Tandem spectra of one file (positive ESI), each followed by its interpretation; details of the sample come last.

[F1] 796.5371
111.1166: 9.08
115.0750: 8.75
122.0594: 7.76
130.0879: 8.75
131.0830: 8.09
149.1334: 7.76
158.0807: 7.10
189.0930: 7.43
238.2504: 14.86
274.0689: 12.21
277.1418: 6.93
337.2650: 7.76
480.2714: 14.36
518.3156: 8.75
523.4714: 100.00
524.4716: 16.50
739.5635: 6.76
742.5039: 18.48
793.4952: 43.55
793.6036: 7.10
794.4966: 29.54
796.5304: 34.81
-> Neutral losses: 3 H2O to 742.5039. By mass alone: 111.1166 C8H15+. No formula scored well. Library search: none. Eluted at 12.1 min.

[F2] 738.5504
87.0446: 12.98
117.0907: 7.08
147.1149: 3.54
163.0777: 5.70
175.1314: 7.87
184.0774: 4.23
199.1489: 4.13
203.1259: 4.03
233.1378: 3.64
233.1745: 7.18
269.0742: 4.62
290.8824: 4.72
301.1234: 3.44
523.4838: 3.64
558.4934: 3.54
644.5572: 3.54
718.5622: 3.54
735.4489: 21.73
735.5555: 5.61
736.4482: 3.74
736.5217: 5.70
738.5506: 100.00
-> Best ion formula, uncertain: C40H77NNaO9+. This ion alone may not settle the call. Eluted at 12.1 min.

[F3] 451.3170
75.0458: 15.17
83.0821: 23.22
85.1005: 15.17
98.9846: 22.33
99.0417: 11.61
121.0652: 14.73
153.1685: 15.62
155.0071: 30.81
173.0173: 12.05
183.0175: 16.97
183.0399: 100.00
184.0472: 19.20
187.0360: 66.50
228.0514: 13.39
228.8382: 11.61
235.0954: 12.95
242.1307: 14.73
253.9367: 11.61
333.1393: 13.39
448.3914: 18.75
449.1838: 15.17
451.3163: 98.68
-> By mass alone: 121.0652 C8H9O+, 85.1005 C6H13+. No formula scored well. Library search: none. Eluted at 12.1 min.

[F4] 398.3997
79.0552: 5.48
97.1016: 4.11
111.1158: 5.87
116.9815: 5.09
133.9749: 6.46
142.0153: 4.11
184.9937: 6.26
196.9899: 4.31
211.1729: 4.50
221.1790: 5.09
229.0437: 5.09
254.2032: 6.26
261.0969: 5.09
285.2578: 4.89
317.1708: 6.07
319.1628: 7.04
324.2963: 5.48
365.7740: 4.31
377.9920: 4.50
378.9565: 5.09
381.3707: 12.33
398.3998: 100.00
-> Best ion formula, uncertain: C25H52NO2+. Eluted at 12.1 min.

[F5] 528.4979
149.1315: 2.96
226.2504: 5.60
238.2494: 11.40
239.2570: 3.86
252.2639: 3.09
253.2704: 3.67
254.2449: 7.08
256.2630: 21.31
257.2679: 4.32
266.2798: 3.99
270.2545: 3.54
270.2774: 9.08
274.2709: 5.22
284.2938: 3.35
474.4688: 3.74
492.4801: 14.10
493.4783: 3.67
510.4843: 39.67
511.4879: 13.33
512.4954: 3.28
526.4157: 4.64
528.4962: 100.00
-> Best ion formula, uncertain: C32H66NO4+. A better scan would help confirm this. (p = 0.89). Eluted at 12.2 min.
Peak assignments: 149.1315: C11H17+; 226.2504: C15H32N+; 254.2449: C16H32NO+; 256.2630: C16H34NO+; 270.2774: C17H36NO+; 274.2709: C16H36NO2+; 284.2938: C18H38NO+; 510.4843: C32H64NO3+ (H2O lost); 528.4962: C32H66NO4+ precursor

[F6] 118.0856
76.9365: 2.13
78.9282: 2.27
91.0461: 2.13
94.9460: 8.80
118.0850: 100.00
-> Best ion formula, uncertain: C5H12NO2+. A better scan would help confirm this. Eluted at 12.2 min.

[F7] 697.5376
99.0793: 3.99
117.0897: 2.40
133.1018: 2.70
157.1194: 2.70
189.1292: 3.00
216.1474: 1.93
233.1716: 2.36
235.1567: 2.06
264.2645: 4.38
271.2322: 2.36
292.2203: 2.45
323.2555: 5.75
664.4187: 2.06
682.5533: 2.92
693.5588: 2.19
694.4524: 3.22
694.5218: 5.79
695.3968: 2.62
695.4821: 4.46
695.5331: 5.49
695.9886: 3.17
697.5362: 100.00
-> Best ion formula, uncertain: C42H74NaO6+. This ion alone may not settle the call. Eluted at 12.2 min.

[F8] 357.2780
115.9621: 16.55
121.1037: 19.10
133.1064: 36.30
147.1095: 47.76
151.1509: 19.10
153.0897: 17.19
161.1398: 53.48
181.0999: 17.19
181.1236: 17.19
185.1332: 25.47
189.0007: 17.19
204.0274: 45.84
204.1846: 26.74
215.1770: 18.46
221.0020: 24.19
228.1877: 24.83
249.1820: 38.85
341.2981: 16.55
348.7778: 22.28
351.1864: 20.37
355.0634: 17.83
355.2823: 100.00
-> No formula scored well. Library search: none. Eluted at 12.3 min.

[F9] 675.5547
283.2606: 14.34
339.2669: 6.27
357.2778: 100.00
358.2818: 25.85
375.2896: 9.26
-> Ion C42H75O6+, likely [M+H]+ of C42H74O6; structure open. Likely class: Steroids and steroid derivatives. (p = 0.89). Eluted at 12.3 min.
Structure candidates for C42H74O6 [M+H]+, most likely first: CCCCCCC(O)CCCCCCCCCCC(=O)OC1CCC2(C)C(CCC3C2CC(O)C2(C)C(C(C)CCC(=O)O)CCC32)C1 (in silico) (0.08); CCCCCCC(O)CCCCCCCCCCC(=O)OC1CCC2(C)C(C1)CC(O)C1C2CCC2(C)C(C(C)CCC(=O)O)CCC12 (in silico) (0.06); something else (0.86)
Peak assignments: 283.2606: C18H35O2+; 339.2669: C24H35O+; 357.2778: C24H37O2+; 375.2896: C24H39O3+

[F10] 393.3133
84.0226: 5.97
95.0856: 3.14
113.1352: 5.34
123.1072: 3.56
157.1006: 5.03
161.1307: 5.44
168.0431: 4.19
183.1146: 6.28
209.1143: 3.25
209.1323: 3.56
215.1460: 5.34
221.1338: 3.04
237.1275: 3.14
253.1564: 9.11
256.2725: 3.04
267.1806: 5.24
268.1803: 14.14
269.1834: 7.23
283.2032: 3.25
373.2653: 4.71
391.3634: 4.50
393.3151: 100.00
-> Best ion formula, uncertain: C28H41O+. A better scan would help confirm this. Eluted at 12.3 min.

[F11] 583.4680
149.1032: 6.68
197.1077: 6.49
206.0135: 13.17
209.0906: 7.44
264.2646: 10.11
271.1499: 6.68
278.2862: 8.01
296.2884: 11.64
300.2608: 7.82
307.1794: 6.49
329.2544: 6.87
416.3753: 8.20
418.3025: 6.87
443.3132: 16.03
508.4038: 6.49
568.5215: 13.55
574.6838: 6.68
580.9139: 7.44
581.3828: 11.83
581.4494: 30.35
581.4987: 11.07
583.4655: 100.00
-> No formula scored well. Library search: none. Eluted at 12.3 min.

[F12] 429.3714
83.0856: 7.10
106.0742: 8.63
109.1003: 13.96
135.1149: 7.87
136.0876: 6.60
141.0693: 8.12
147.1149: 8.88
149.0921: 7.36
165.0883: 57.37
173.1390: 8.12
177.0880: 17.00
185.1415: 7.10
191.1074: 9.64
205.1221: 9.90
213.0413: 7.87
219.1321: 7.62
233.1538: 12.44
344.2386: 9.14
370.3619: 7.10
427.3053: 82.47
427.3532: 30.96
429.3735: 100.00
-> Best ion formula, uncertain: C29H49O2+. Eluted at 12.3 min.

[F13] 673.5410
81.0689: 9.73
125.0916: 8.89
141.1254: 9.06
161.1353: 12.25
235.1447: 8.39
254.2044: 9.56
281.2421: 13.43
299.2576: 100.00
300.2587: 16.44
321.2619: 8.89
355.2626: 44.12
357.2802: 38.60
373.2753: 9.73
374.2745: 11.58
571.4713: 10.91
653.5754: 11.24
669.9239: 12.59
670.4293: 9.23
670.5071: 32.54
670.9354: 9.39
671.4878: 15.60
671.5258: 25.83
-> By mass alone: 81.0689 C6H9+. No formula scored well. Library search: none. Eluted at 12.4 min.

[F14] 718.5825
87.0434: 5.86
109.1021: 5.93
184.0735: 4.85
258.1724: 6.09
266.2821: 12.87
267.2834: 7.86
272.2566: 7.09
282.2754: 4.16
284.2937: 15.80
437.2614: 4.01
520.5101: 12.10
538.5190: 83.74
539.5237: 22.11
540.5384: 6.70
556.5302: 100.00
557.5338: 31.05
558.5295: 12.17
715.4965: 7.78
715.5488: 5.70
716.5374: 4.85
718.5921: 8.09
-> Tentatively the lipid HexCer 34:0;O3 (C40H79NO9, [M+H]+). (p = 0.55). Eluted at 12.4 min.
Peak assignments: 87.0434: C4H7O2+; 184.0735: C12H10NO+; 266.2821: C18H36N+; 272.2566: C16H34NO2+; 284.2937: C18H38NO+; 520.5101: C34H66NO2+; 538.5190: C34H68NO3+; 556.5302: C34H70NO4+

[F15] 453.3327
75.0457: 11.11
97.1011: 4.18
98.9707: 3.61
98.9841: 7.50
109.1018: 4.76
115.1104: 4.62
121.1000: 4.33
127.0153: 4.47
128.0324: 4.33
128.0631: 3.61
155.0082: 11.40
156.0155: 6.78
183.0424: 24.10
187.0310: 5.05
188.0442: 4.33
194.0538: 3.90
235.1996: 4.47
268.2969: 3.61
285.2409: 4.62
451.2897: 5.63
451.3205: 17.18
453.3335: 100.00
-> By mass alone: 121.1000 C9H13+, 109.1018 C8H13+, 97.1011 C7H13+. No formula scored well. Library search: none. Eluted at 12.4 min.

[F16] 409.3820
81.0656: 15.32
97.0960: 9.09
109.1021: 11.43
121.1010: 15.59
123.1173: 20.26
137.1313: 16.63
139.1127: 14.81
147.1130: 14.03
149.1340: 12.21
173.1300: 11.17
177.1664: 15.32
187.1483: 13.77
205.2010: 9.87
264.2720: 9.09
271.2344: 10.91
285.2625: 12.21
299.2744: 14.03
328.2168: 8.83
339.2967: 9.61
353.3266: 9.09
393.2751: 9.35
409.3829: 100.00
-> Best ion formula, uncertain: C30H49+. Eluted at 12.4 min.

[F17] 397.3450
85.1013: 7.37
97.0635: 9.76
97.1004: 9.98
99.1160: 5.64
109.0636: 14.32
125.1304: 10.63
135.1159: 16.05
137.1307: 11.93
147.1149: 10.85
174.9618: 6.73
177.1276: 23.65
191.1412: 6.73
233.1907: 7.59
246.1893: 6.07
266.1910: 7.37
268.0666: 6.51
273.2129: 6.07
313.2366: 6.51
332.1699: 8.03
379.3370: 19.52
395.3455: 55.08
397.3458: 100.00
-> Best ion formula, uncertain: C28H45O+. Eluted at 12.5 min.

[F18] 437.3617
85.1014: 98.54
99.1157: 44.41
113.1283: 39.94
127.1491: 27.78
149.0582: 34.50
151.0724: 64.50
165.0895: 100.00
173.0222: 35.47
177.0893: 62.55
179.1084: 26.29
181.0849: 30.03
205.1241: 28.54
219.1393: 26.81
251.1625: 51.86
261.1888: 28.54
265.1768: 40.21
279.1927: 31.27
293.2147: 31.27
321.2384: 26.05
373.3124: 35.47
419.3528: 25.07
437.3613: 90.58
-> Best ion formula, uncertain: C27H49O4+. A better scan would help confirm this. Eluted at 12.5 min.

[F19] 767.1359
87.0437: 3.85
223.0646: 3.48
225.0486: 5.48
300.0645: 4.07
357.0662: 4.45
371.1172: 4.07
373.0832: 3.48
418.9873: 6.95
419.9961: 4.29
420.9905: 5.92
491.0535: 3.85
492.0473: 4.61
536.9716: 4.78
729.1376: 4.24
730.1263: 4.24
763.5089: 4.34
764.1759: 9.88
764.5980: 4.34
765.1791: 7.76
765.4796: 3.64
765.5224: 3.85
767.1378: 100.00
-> By mass alone: 87.0437 C4H7O2+. No formula scored well. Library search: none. Eluted at 12.5 min.

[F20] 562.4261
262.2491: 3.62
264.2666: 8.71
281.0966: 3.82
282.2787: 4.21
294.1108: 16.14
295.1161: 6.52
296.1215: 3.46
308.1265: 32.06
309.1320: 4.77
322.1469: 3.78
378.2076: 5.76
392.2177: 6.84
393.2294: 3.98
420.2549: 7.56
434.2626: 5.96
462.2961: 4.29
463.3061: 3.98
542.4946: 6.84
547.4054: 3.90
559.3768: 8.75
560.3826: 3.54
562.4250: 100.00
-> Best ion formula, uncertain: C37H56NO3+. (p = 0.65). Eluted at 12.6 min.
Peak assignments: 264.2666: C18H34N+; 282.2787: C18H36NO+; 294.1108: C18H16NO3+; 308.1265: C19H18NO3+; 392.2177: C25H30NO3+; 393.2294: C25H31NO3+•; 462.2961: C30H40NO3+; 463.3061: C30H41NO3+•; 562.4250: C37H56NO3+ precursor

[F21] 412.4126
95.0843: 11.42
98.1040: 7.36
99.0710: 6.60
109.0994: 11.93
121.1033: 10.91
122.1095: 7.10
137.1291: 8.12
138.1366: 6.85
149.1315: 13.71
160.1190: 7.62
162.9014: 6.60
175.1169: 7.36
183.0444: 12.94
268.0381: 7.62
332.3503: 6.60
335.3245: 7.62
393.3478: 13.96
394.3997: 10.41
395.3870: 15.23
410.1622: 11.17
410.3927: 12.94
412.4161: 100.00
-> Best ion formula, uncertain: C26H54NO2+. A better scan would help confirm this. Eluted at 12.6 min.

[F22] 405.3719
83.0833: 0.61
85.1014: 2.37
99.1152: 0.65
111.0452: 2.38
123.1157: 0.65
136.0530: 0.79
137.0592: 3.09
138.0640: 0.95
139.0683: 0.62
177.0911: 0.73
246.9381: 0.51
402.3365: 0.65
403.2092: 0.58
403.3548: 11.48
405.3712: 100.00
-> Best ion formula, uncertain: C27H49O2+. A better scan would help confirm this. Eluted at 12.6 min.

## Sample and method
Organism: Mus musculus
Instrument: Bruker impact HD (Q-TOF)
Preparation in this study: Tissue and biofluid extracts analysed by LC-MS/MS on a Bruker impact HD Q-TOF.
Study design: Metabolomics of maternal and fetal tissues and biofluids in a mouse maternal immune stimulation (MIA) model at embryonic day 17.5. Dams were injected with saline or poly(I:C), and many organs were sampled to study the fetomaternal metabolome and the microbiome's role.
Time: embryonic day 17.5
Material: feces
Treatment: saline (vehicle control)
Title: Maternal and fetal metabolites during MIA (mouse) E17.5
